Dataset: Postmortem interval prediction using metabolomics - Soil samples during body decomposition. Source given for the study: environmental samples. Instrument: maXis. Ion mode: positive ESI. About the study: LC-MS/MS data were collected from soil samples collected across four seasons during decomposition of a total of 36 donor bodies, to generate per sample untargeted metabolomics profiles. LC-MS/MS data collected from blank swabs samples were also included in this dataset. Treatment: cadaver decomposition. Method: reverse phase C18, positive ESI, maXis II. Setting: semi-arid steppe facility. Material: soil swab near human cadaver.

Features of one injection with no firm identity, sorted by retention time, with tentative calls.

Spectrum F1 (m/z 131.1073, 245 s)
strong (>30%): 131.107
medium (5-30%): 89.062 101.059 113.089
Ion formula probably C7H15O2+.

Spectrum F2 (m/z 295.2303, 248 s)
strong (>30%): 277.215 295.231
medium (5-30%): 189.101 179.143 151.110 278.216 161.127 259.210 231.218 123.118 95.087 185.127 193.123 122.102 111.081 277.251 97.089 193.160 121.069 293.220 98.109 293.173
Precursor loses 2 H2O to 259.210. Fragments with one fitting formula: 123.118 C9H15+, 95.087 C7H11+. Formula: undetermined. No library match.

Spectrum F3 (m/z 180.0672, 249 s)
strong (>30%): 105.033 [C7H5O+]
medium (5-30%): 163.130 135.113 139.045 114.997 165.008 171.022 174.053 162.086 180.064 [precursor] 165.150
The ion is C9H10NO3+. This scan alone may not settle the call. Confidence 0.92.

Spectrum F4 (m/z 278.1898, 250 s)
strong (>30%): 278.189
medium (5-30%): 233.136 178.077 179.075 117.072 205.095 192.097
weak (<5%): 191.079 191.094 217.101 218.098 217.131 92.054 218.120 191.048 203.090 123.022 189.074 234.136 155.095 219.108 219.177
Ion formula probably C20H24N+.

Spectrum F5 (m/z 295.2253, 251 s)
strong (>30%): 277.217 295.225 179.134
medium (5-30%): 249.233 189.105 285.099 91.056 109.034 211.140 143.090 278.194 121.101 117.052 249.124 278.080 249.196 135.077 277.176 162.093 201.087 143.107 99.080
Ion formula probably C18H31O3+. Some main peaks are unassigned, so the spectrum may be mixed.

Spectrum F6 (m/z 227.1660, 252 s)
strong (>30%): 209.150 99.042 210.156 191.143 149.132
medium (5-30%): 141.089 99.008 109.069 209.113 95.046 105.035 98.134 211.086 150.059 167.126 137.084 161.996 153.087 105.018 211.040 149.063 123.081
The ion is C13H23O3+. This scan alone may not settle the call. Some main peaks are unassigned, so the spectrum may be mixed.

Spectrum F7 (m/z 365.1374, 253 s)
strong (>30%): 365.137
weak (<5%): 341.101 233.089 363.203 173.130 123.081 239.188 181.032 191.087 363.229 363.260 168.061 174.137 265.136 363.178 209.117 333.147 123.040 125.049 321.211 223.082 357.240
The ion is C20H22NaO5+. This ion alone may not settle the call.

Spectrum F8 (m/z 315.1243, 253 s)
strong (>30%): 149.060 [C9H9O2+]
medium (5-30%): 105.032 [C7H5O+ benzoyl] 150.061
Likely Diethylene glycol dibenzoate, O=C(OCCOCCOC(=O)c1ccccc1)c1ccccc1 (C18H18O5, [M+H]+). This scan alone may not settle the call. Confidence 0.86.
Ranked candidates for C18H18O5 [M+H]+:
Diethylene glycol dibenzoate, O=C(OCCOCCOC(=O)c1ccccc1)c1ccccc1, p=86%
not listed, p=14%

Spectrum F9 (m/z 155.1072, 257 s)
strong (>30%): 109.101 [C8H13+] 155.106 [precursor]
medium (5-30%): 137.093 110.105
weak (<5%): 138.101
C9H15O2+; most likely C9H14O2 as [M+H]+. No structure assigned. This scan alone may not settle the call. Confidence 0.91.
Ranked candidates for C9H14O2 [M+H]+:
4-methyl-2-propan-2-yl-2,3-dihydropyran-6-one, CC1=CC(=O)OC(C(C)C)C1, p=34%
2-nonen-4-olide, CCCCCC1C=CC(=O)O1, p=14%
2-butan-2-yl-2,3-dihydropyran-6-one, CCC(C)C1CC=CC(=O)O1, p=3%
2-butyl-3-methyl-2H-furan-5-one, CCCCC1OC(=O)C=C1C, p=3%
2-(3-methylcyclohexen-1-yl)acetic acid, CC1C=C(CC(=O)O)CCC1, p=3%
not listed, p=43%

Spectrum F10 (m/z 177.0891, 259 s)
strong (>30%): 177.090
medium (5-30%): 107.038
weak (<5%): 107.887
The ion is C9H14NaO2+. This ion alone may not settle the call.

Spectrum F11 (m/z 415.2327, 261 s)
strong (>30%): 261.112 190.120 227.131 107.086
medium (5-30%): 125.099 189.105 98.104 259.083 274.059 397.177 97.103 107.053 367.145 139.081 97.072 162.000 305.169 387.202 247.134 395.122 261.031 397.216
Precursor loses C2H4 to 387.202. Fragments with one fitting formula: 97.103 C7H13+. Formula: undetermined. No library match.

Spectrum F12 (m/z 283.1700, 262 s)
strong (>30%): 283.170 [precursor] 107.049 [C7H7O+]
medium (5-30%): 189.128 [C13H17O+]
weak (<5%): 108.055 190.133 107.017 133.062 265.161 [C19H21O+]
Ion formula probably C19H23O2+. This scan alone may not settle the call. Confidence 0.76.

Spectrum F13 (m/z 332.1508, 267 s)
strong (>30%): 149.059 [C9H9O2+]
medium (5-30%): 295.234 151.112 [C10H15O+] 315.141 267.192 149.022 [C8H5O3+] 149.126 195.118 [C15H15+] 253.088 [C16H13O3+] 92.104 150.063 105.033 [C7H5O+] 177.133 150.027 294.228 230.136 259.188 315.109 296.192 233.189 235.094 [C13H15O4+] 293.156
Ion formula probably C18H22NO5+. This scan alone may not settle the call. Confidence 0.82.

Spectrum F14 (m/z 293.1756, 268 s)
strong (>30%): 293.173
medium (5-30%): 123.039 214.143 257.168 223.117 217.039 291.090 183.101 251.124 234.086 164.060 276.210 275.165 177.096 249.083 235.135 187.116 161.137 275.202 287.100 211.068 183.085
Precursor loses H2O to 275.165, C5H8O4 to 161.137. Formula: undetermined. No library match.

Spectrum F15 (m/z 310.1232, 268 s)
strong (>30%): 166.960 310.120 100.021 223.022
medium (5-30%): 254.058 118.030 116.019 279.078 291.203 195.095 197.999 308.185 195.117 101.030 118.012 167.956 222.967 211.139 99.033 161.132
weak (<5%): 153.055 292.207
C12H25NO4PS+; most likely C12H24NO4PS as [M+H]+. No structure assigned.

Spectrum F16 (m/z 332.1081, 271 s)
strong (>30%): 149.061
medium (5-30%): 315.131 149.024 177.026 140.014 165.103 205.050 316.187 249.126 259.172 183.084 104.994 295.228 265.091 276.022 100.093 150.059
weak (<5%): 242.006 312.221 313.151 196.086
Ion formula probably C12H24NNaO4PS+. This ion alone may not settle the call.

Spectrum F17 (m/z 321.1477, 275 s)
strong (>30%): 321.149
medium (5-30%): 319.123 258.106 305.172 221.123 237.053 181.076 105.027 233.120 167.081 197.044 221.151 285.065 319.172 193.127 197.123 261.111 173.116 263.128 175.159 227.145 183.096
Ion formula probably C19H22NaO3+. This ion alone may not settle the call.

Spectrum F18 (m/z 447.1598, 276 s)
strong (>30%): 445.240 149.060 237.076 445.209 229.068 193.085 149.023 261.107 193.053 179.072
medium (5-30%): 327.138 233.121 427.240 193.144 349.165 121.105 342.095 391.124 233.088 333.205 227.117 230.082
The ion is C23H27O9+. This scan alone may not settle the call.

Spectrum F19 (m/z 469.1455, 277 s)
strong (>30%): 469.141 [precursor] 261.111
medium (5-30%): 233.081 337.105 [C18H18NaO5+] 467.220 105.029 [C5H6NaO+] 262.123 293.175 350.073 245.037 111.081 [C7H11O+] 149.056 [C7H10NaO2+] 203.036 [C11H7O4+] 211.117 [C8H19O6+] 450.253 404.239 149.026 245.151 467.302 341.159 466.235 271.109
Ion formula probably C23H26NaO9+. This ion alone may not settle the call. Confidence 0.61.

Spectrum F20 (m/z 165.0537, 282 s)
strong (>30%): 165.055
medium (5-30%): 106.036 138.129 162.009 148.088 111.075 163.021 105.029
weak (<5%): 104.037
Ion formula probably C9H9O3+. This scan alone may not settle the call.

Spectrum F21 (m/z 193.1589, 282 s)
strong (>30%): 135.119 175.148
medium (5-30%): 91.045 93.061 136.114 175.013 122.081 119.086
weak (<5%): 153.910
The ion is C13H21O+. This scan alone may not settle the call. Some main peaks are unassigned, so the spectrum may be mixed.

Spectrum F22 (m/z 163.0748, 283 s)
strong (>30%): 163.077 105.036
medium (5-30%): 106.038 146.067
The ion is C10H11O2+. This scan alone may not settle the call.
